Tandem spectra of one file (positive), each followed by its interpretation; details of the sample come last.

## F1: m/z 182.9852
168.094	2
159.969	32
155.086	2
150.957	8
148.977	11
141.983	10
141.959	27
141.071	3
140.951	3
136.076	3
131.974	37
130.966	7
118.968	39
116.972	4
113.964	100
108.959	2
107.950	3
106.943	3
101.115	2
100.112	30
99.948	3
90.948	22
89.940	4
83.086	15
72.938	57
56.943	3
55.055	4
Likely inorganic or metal-containing ion. Estimated probability 0.80. tR 253 s.

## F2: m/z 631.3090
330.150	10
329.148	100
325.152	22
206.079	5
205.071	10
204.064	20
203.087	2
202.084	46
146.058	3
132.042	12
Tentative composition C33H44N4NaO7+. Estimated probability 0.51. tR 255 s.
Chance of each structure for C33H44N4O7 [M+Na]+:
CCC1=C(C)C(Cc2[nH]c(Cc3[nH]c(CC4NC(=O)C(C)=C4CCO)c(C)c3CCC(=O)O)c(CCC(=O)O)c2C)NC1=O 0.25
other 0.75
Peaks:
m/z 132.042 C6H7NNaO+
m/z 202.084 C10H13NNaO2+
m/z 204.064 C9H11NNaO3+
m/z 205.071 C8H13O6+
m/z 206.079 C9H13NNaO3+

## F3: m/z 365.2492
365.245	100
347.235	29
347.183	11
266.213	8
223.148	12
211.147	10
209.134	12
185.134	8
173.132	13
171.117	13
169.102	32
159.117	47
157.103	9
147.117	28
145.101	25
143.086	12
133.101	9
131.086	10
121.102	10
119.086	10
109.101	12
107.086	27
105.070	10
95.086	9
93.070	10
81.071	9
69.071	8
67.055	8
By mass alone: 173.132 C13H17+, 171.117 C13H15+, 169.102 C13H13+, 159.117 C12H15+, 147.117 C11H15+, 145.101 C11H13+, 143.086 C11H11+, 133.101 C10H13+, 131.086 C10H11+, 121.102 C9H13+, 119.086 C9H11+, 109.101 C8H13+, 107.086 C8H11+, 105.070 C8H9+, 95.086 C7H11+, 93.070 C7H9+, 81.071 C6H9+, 69.071 C5H9+, 67.055 C5H7+. tR 255 s.

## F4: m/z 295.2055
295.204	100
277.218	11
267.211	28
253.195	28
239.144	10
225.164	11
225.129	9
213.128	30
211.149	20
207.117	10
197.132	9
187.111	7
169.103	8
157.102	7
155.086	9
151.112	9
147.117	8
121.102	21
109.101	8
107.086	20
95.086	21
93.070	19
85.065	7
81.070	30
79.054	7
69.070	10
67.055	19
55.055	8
Tentative composition C21H27O+. Estimated probability 0.66. tR 256 s.
Chance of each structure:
dydrogesterone, CC(=O)C1CCC2C3C=CC4=CC(=O)CCC4(C)C3CCC12C as [M+H-H2O]+ 0.17
Cc1ccc(C2C(=O)C3C=C4C(C)(C)CCCC4(C)C32)cc1 as [M+H]+ 0.07
other 0.76
Peaks:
m/z 55.055 C4H7+
m/z 67.055 C5H7+
m/z 69.070 C5H9+
m/z 79.054 C6H7+
m/z 81.070 C6H9+
m/z 85.065 C5H9O+
m/z 93.070 C7H9+
m/z 95.086 C7H11+
m/z 107.086 C8H11+
m/z 109.101 C8H13+
m/z 121.102 C9H13+
m/z 147.117 C11H15+
m/z 151.112 C10H15O+
m/z 155.086 C12H11+
m/z 157.102 C12H13+
m/z 187.111 C13H15O+
m/z 197.132 C15H17+
m/z 207.117 C16H15+
m/z 211.149 C16H19+
m/z 213.128 C15H17O+
m/z 225.164 C17H21+
m/z 239.144 C17H19O+
m/z 253.195 C19H25+
m/z 267.211 C20H27+
m/z 295.204 C21H27O+ precursor

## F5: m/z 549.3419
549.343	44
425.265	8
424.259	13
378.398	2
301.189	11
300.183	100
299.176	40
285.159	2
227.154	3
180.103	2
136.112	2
Tentative composition C32H45N4O4+. This scan alone may not settle the call. Estimated probability 0.86. tR 256 s.
Peaks:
m/z 299.176 C18H23N2O2+
m/z 300.183 C18H24N2O2+•
m/z 424.259 C25H34N3O3+
m/z 549.343 C32H45N4O4+ precursor

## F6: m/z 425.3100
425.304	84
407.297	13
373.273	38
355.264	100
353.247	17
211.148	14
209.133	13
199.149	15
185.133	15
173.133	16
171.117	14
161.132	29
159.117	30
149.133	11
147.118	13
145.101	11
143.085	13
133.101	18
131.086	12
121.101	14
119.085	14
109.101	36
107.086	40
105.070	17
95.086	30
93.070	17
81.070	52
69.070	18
Tentative composition C24H42NO5+. What was isolated is the M+1 isotope of that ion. Estimated probability 0.56. tR 258 s.

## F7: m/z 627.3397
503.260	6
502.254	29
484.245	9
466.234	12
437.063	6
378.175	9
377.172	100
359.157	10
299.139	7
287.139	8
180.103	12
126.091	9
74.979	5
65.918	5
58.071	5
Tentative composition C33H47N4O8+. Estimated probability 0.63. tR 259 s.
Peaks:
m/z 126.091 C7H12NO+
m/z 180.103 C10H14NO2+
m/z 287.139 C16H19N2O3+
m/z 299.139 C17H19N2O3+
m/z 359.157 C14H23N4O7+
m/z 377.172 C19H25N2O6+
m/z 466.234 C26H32N3O5+
m/z 484.245 C26H34N3O6+
m/z 502.254 C26H36N3O7+

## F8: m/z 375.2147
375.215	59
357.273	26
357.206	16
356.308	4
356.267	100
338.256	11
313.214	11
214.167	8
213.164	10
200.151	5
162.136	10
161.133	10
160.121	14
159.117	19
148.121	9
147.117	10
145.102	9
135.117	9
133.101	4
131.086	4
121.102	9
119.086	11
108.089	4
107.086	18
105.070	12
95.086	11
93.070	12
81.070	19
Ion C20H32NaO5+, likely [M+Na]+ of C20H32O5; structure open. tR 261 s.

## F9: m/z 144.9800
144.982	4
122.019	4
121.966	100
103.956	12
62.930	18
Likely inorganic or metal-containing ion. Estimated probability 0.80. tR 262 s.

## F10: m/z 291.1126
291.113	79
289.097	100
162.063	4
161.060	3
Tentative composition C18H15N2O2+. This scan alone may not settle the call. tR 262 s.

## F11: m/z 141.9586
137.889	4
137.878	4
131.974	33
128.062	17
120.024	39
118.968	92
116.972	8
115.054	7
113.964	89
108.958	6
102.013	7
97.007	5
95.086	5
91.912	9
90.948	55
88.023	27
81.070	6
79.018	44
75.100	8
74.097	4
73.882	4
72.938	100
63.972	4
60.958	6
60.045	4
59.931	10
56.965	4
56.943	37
Likely inorganic or metal-containing ion. Estimated probability 0.80. tR 263 s.

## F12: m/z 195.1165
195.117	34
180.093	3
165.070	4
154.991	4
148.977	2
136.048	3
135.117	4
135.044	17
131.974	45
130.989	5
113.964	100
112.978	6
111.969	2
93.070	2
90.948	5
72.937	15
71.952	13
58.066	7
Tentative composition C15H15+. Another ion of the same compound would help confirm this. Much of the strong signal is not assigned to this ion. tR 263 s.

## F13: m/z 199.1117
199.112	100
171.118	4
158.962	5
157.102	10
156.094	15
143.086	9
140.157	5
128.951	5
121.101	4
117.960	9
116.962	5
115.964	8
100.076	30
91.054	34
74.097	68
The ion is C14H15O+. This scan alone may not settle the call. tR 265 s.

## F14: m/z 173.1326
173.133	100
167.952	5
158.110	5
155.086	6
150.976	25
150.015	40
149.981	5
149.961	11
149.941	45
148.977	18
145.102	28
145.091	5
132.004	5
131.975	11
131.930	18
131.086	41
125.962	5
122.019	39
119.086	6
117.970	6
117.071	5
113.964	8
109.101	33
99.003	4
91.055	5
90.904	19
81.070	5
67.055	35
The ion is C13H17+. tR 265 s.

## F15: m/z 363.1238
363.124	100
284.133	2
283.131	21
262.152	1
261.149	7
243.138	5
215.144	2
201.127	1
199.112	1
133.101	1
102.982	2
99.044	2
Ion C17H24NaO5S+, likely [M+Na]+ of C17H24O5S; structure open. Another ion of the same compound would help confirm this. Estimated probability 0.90. tR 266 s.
Peaks:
m/z 99.044 C5H7O2+
m/z 102.982 CH4NaO2S+
m/z 133.101 C10H13+
m/z 199.112 C14H15O+
m/z 201.127 C14H17O+
m/z 215.144 C15H19O+
m/z 243.138 C16H19O2+
m/z 261.149 C16H21O3+
m/z 283.131 C16H20NaO3+
m/z 363.124 C17H24NaO5S+ precursor

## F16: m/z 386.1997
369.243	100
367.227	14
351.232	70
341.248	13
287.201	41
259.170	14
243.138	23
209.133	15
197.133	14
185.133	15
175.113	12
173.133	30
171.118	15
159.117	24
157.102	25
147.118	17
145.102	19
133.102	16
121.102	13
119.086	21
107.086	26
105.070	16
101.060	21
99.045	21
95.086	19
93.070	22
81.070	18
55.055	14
By mass alone: 173.133 C13H17+, 159.117 C12H15+, 157.102 C12H13+, 147.118 C11H15+, 145.102 C11H13+, 133.102 C10H13+, 121.102 C9H13+, 119.086 C9H11+, 107.086 C8H11+, 105.070 C8H9+, 101.060 C5H9O2+, 99.045 C5H7O2+, 95.086 C7H11+, 93.070 C7H9+, 81.070 C6H9+, 55.055 C4H7+. tR 266 s.

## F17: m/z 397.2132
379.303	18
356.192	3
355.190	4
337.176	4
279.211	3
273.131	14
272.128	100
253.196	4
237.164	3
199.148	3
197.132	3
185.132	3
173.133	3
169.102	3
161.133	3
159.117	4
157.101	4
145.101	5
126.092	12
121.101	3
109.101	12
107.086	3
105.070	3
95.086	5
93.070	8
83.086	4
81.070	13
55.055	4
Tentative composition C23H29N2O4+. This scan alone may not settle the call. Estimated probability 0.89. tR 268 s.
Peaks:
m/z 81.070 C6H9+
m/z 83.086 C6H11+
m/z 93.070 C7H9+
m/z 95.086 C7H11+
m/z 109.101 C8H13+
m/z 126.092 C7H12NO+
m/z 145.101 C11H13+
m/z 159.117 C12H15+
m/z 253.196 C19H25+
m/z 272.128 C16H18NO3+
m/z 355.190 C22H27O4+

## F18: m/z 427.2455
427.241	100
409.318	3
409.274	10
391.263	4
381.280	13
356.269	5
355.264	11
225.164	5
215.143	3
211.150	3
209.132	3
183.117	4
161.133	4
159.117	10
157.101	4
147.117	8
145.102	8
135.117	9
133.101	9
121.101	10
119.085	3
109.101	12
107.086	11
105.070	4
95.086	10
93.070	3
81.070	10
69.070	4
By mass alone: 161.133 C12H17+, 159.117 C12H15+, 157.101 C12H13+, 147.117 C11H15+, 145.102 C11H13+, 135.117 C10H15+, 133.101 C10H13+, 121.101 C9H13+, 119.085 C9H11+, 109.101 C8H13+, 107.086 C8H11+, 105.070 C8H9+, 95.086 C7H11+, 93.070 C7H9+, 81.070 C6H9+, 69.070 C5H9+. tR 269 s.

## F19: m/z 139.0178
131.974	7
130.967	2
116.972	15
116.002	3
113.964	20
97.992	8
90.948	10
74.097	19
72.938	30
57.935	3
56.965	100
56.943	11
Likely inorganic or metal-containing ion. Estimated probability 0.80. tR 269 s.

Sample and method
Source: Rattus norvegicus
Acquired on: Q Exactive
Preparation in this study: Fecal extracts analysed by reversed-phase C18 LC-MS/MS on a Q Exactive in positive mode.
Run details: material: feces; treatment: prebiotic diet; setting: normal light-dark cycle
Title: ONR Primary - Rat - fecal
Tags: ONR, Stool, metabolomics, sleep, GNPS
